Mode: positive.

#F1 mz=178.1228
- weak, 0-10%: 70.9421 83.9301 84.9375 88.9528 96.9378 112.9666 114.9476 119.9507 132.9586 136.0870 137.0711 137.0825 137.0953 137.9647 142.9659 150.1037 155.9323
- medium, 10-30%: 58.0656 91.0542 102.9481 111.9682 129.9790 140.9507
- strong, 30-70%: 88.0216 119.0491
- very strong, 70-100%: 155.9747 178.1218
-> Composition C11H16NO+; not identified further. It comes off at 135 s.

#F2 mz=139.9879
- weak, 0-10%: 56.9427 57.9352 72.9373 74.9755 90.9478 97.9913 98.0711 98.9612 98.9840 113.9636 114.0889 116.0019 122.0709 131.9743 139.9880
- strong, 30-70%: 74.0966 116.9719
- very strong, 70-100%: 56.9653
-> Likely inorganic or metal-containing ion. Estimated probability 0.80. It comes off at 134 s.

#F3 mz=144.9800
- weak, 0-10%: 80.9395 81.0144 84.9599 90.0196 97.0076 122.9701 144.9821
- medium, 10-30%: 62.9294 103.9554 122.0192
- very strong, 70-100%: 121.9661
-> Likely inorganic or metal-containing ion. Estimated probability 0.80. It comes off at 135 s.

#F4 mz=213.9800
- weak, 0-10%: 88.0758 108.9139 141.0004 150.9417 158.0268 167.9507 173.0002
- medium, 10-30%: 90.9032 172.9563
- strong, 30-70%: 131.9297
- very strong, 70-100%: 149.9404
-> Likely inorganic or metal-containing ion. Estimated probability 0.80. It comes off at 136 s.

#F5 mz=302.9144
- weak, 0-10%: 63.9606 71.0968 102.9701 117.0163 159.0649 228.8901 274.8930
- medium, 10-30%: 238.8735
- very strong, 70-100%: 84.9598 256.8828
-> Likely inorganic or metal-containing ion. Estimated probability 0.80. It comes off at 134 s.

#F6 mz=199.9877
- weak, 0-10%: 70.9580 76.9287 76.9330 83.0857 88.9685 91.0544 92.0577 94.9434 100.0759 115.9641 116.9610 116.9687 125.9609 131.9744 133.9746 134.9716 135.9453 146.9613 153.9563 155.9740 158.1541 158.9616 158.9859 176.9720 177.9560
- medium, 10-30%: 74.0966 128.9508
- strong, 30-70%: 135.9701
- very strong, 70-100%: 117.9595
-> Likely inorganic or metal-containing ion. Estimated probability 0.80. It comes off at 137 s.

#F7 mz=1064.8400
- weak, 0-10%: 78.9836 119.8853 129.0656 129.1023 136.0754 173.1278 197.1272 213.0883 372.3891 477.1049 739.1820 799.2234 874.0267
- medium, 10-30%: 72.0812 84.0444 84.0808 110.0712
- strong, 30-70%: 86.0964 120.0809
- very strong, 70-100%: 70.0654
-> By mass alone: 129.1023 C6H13N2O+, 129.0656 C5H9N2O2+, 120.0809 C8H10N+, 110.0712 C5H8N3+, 86.0964 C5H12N+, 84.0808 C5H10N+, 84.0444 C4H6NO+, 72.0812 C4H10N+, 70.0654 C4H8N+. Possible markers: 120.0809 (phenylalanine immonium), 86.0964 (leucine or isoleucine immonium), 84.0444 (glutamate or glutamine fragment). No confident formula. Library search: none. It comes off at 135 s.

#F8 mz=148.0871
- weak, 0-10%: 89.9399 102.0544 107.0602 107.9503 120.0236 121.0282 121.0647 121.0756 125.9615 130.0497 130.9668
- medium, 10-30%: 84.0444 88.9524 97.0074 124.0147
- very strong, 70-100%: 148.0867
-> Ion formula probably C8H10N3+. A better scan would help confirm this. It comes off at 126 s.

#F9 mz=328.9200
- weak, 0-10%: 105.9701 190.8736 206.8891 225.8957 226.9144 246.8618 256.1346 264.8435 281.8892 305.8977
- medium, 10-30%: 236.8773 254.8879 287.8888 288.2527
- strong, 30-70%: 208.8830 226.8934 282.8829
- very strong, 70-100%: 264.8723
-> Likely inorganic or metal-containing ion. Estimated probability 0.80. It comes off at 138 s.

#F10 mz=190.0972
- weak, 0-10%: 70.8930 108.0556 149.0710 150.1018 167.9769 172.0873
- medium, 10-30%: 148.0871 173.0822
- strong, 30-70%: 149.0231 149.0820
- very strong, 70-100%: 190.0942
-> Mass differences fit H2O to 172.0873, C2H2O to 148.0871. By mass alone: 149.0820 C7H9N4+, 108.0556 C5H6N3+. No confident formula. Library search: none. It comes off at 139 s.

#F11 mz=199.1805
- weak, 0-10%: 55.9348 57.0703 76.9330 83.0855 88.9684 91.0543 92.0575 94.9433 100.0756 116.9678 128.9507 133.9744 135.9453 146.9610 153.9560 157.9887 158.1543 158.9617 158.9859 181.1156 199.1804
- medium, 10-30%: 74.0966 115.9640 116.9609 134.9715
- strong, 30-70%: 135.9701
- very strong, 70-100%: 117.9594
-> Ion formula probably C11H23N2O+. Much of the strong signal is not assigned to this ion. It comes off at 140 s.

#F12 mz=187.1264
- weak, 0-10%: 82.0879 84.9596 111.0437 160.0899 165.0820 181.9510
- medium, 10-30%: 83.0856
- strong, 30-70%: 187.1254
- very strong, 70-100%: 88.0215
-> [M+H]+ of C9H18N2S; a weak lead is 3-cyclohexyl-1,1-dimethylthiourea, CN(C)C(=S)NC1CCCCC1 or something close to it. Estimated probability 0.52. It comes off at 125 s.
Fragment ions: 83.0856 C6H11+ | 88.0215 C3H6NS+ | 187.1254 C9H19N2S+ precursor
Ranked candidates for C9H18N2S [M+H]+: 3-cyclohexyl-1,1-dimethylthiourea, CN(C)C(=S)NC1CCCCC1: 0.44 | other: 0.56

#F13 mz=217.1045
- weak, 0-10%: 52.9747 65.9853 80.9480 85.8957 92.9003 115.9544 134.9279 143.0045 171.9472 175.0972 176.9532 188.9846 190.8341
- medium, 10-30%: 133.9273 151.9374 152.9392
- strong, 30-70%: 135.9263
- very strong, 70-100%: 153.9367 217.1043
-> Likely inorganic or metal-containing ion. Estimated probability 0.80. It comes off at 140 s.

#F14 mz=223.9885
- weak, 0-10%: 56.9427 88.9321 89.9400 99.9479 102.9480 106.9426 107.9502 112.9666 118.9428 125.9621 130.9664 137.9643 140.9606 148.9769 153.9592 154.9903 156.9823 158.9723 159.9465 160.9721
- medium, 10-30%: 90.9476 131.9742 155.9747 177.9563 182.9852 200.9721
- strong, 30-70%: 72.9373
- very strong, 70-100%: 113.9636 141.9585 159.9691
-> Likely inorganic or metal-containing ion. Estimated probability 0.80. It comes off at 136 s.

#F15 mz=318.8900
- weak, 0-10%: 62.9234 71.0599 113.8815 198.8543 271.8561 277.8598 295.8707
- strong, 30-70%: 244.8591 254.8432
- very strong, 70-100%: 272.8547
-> Likely inorganic or metal-containing ion. Estimated probability 0.80. It comes off at 137 s.

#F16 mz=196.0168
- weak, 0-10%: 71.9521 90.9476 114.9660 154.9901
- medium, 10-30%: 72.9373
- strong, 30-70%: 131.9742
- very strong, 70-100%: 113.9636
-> Likely inorganic or metal-containing ion. Estimated probability 0.80. It comes off at 134 s.

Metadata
Instrument: Q Exactive
Run type: blank
Method: C18 RP-UHPLC positive, Q Exactive
Data set: cheese cultures - Jan 2018
